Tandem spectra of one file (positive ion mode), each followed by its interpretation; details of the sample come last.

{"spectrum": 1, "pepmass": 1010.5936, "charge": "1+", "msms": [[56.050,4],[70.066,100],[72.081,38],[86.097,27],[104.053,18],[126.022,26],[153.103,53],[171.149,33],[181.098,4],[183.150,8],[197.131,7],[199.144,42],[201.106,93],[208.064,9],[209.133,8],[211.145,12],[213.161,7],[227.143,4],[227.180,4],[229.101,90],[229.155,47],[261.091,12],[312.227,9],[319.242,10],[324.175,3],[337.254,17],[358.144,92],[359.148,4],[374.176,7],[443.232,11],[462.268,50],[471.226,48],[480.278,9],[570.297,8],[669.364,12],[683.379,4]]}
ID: Fragments with one fitting formula: 153.103 C8H13N2O+, 86.097 C5H12N+, 72.081 C4H10N+, 70.066 C4H8N+. Commonly read as 86.097 (leucine or isoleucine immonium), 70.066 (proline immonium), though other structures fit. Eluted at 250 s.

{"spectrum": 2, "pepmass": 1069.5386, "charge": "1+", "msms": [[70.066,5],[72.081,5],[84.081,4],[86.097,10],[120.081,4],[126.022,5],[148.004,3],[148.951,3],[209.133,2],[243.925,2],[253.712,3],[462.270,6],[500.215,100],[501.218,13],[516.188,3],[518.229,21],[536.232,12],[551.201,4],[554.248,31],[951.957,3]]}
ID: Fragments with one fitting formula: 86.097 C5H12N+, 70.066 C4H8N+. Eluted at 250 s.

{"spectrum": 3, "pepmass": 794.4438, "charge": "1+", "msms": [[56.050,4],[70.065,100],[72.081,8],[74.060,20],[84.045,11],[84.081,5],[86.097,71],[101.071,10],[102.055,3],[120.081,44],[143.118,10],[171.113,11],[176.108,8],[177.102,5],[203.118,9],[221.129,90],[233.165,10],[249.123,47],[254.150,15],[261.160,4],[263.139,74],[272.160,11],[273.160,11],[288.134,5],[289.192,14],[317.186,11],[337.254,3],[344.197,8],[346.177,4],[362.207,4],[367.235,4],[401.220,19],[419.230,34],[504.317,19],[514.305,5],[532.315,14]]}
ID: Tentative composition C36H68N5O10S2+. Another ion of the same compound would help confirm this. Eluted at 252 s.
Peak assignments: 70.065 = C4H8N+ | 72.081 = C4H10N+ | 74.060 = C3H8NO+ | 84.045 = C4H6NO+ | 84.081 = C5H10N+ | 86.097 = C5H12N+ | 101.071 = C4H9N2O+ | 120.081 = C8H10N+ | 143.118 = C7H15N2O+ | 171.113 = C8H15N2O2+ | 176.108 = C11H14NO+ | 177.102 = C10H13N2O+ | 203.118 = C12H15N2O+ | 221.129 = C12H17N2O2+ | 233.165 = C14H21N2O+ | 249.123 = C13H17N2O3+ | 254.150 = C12H20N3O3+ | 261.160 = C15H21N2O2+ | 263.139 = C14H19N2O3+ | 272.160 = C12H22N3O4+ | 273.160 = C16H21N2O2+ | 289.192 = C17H25N2O2+ | 317.186 = C18H25N2O3+

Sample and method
Species: Mus musculus
Acquired on: Q Exactive
This injection: extract: methanol-water (1:1); material: jejunum; method: reverse phase C18, positive ESI, Q Exactive
Project: ABX 3D Mouse Plates 1-16
MassIVE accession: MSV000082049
